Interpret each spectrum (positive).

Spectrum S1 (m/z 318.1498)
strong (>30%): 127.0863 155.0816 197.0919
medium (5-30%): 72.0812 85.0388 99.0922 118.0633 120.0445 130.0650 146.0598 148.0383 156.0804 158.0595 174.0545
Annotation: By mass alone: 156.0804 C11H10N+, 130.0650 C9H8N+, 99.0922 C5H11N2+, 85.0388 C3H5N2O+, 72.0812 C4H10N+. Commonly read as 130.0650 (indole methylene), though other structures fit. Formula: undetermined. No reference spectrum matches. Elutes at 176 s.

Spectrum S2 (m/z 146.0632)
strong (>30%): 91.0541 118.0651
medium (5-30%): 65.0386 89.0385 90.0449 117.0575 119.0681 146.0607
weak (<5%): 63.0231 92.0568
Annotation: Formula: undetermined. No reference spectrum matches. Elutes at 183 s.

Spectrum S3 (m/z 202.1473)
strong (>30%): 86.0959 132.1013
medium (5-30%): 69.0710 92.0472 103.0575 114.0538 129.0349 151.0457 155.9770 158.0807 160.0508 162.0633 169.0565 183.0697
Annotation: Formula: undetermined. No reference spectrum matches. Elutes at 184 s.

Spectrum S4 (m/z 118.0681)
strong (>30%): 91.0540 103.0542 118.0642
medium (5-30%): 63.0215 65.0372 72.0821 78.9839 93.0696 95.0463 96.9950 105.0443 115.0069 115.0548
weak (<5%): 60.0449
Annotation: Tentative composition C8H8N+. Elutes at 189 s.

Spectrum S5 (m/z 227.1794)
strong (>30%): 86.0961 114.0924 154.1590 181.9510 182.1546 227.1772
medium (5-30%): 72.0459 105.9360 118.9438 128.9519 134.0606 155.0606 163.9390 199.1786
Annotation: Possibly a dimer of the ion at 114.0924. Mass differences fit CH3NO to 182.1546. Formula: undetermined. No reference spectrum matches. Elutes at 207 s.

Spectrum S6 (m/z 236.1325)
strong (>30%): 120.0808 [C8H10N+ (C5H8O3 lost)]
medium (5-30%): 103.0542 [C8H7+ (C5H11NO3 lost)] 121.0848 166.0853 [C9H12NO2+ (C4H6O lost)]
Annotation: [M+H]+ of C13H17NO3; best candidate, uncertain: Phe-C4:0, CCCC(=O)NC(Cc1ccccc1)C(=O)O. Elutes at 214 s.
Candidates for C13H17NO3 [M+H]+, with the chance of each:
- Phe-C4:0, CCCC(=O)NC(Cc1ccccc1)C(=O)O, p=57%
- 2-(2-methylpropanoylamino)-3-phenylpropanoic acid, CC(C)C(=O)NC(Cc1ccccc1)C(=O)O, p=6%
- none of these, p=37%

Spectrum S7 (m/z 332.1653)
strong (>30%): 141.1021 [C7H13N2O+ (C10H9NO3 lost)] 211.1073 [C10H15N2O3+ (C7H7NO lost)]
medium (5-30%): 85.0396 [C3H5N2O+] 86.0964 [C5H12N+] 113.0350 [C4H5N2O2+] 113.1070 [C6H13N2+] 120.0445 [C7H6NO+] 130.0643 [C9H8N+] 132.0438 [C8H6NO+] 146.0598 [C9H8NO+ (C8H14N2O3 lost)] 169.0974 [C8H13N2O2+ (C9H9NO2 lost)] 174.0536 [C10H8NO2+ (C7H14N2O2 lost)] 212.1104 241.1311
Annotation: Tentative composition C17H22N3O4+. Elutes at 215 s.

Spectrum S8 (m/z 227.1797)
strong (>30%): 86.0964 [C5H12N+ (C7H11NO2 lost)] 114.0915 [C6H12NO+ (C6H11NO lost)] 154.1589 [C10H20N+ (C2H3NO2 lost)]
medium (5-30%): 69.0696 [C5H9+ (C7H14N2O2 lost)] 72.0441 [C3H6NO+ (C9H17NO lost)] 98.0965 [C6H12N+ (C6H11NO2 lost)] 155.1619 182.1536 [C11H20NO+ (CH3NO lost)] 199.1801 [C11H23N2O+ (CO lost)]
weak (<5%): 85.0388 [C3H5N2O+ (C9H18O lost)] 87.0997 115.0929 183.1564 200.1830
Annotation: C12H23N2O2+; most likely C12H22N2O2 as [M+H]+. No structure assigned. Class: Carboxylic acids and derivatives. Elutes at 229 s.

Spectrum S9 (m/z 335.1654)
strong (>30%): 120.0802 [C8H10N+]
medium (5-30%): 72.0810 [C4H10N+] 86.0958 [C5H12N+] 103.0531 [C8H7+] 118.0864 [C5H12NO2+] 121.0835 142.0863 [C7H12NO2+ (C10H11NO3 lost)] 166.0868 [C9H12NO2+ (C8H11NO3 lost)] 174.0532 181.0478 190.0854 [C11H12NO2+ (C6H11NO3 lost)] 191.1204 333.1304
weak (<5%): 162.0932
Annotation: C17H23N2O5+; most likely C17H22N2O5 as [M+H]+. No structure assigned. A better scan would help confirm this. Elutes at 230 s.
Candidates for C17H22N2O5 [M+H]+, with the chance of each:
- CC(C)CC(NC(=O)C=O)C(=O)NC(Cc1ccccc1)C(=O)O, p=6%
- O=C(CC1(C(=O)NC(Cc2ccccc2)C(=O)O)CCCC1)NO, p=3%
- CC(C)CC(C(=O)NC(Cc1ccccc1)C(=O)O)N(C=O)C=O, p=3%
- none of these, p=88%

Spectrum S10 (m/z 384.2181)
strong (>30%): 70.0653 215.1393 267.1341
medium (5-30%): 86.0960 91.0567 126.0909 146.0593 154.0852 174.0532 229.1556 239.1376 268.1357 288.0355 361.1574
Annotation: By mass alone: 86.0960 C5H12N+, 70.0653 C4H8N+. Commonly read as 86.0960 (leucine or isoleucine immonium), 70.0653 (proline immonium), though other structures fit. Formula: undetermined. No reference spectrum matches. Elutes at 232 s.

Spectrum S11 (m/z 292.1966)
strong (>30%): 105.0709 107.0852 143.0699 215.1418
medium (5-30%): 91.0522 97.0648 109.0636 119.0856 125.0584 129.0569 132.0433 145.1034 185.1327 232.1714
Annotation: Mass differences fit C2H4O2 to 232.1714. Formula: undetermined. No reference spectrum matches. Elutes at 248 s.

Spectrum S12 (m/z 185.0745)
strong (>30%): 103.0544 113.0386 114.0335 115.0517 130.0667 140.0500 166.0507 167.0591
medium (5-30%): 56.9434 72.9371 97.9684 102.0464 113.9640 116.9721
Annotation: Mass differences fit CH3NO to 140.0500. Formula: undetermined. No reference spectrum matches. Elutes at 256 s.

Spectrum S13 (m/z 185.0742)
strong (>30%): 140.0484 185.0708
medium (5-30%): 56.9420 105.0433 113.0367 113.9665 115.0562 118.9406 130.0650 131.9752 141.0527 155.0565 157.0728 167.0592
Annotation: Formula: undetermined. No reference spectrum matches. Elutes at 264 s.

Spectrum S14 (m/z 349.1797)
strong (>30%): 120.0804 [C8H10N+] 156.1018 [C8H14NO2+ (C10H11NO3 lost)] 166.0864 [C9H12NO2+ (C9H13NO3 lost)]
medium (5-30%): 86.0945 103.0552 107.0483 [C7H7O+] 121.0859 123.0563 167.0903 174.0512 190.0859 [C11H12NO2+ (C7H13NO3 lost)] 192.1159 289.0967 347.1811
Annotation: C18H25N2O5+; most likely C18H24N2O5 as [M+H]+. No structure assigned. Elutes at 272 s.

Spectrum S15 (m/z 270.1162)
strong (>30%): 165.0707 [C13H9+ (C3H7NO3 lost)] 167.0710 [C9H11O3+ (C7H5N lost)] 182.0958 [C13H12N+ (C3H4O3 lost)] 210.0909 [C14H12NO+ (C2H4O2 lost)] 242.1167 [C15H16NO2+ (CO lost)]
medium (5-30%): 105.0344 [C7H5O+ (C9H11NO2 lost)] 115.0546 [C9H7+ (C7H9NO3 lost)] 141.0680 168.0786 [C9H12O3+•] 180.0804 [C13H10N+ (C3H6O3 lost)] 181.0871 [C13H11N+•] 183.0971 211.1441 242.0807 [C14H12NO3+ (C2H4 lost)]
Annotation: C16H16NO3+; most likely C16H15NO3 as [M+H]+. No structure assigned. A better scan would help confirm this. Elutes at 280 s.

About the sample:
Acquired on: Xevo G2 Q-Tof
Run type: medium control
Dataset: Stachybotrys at
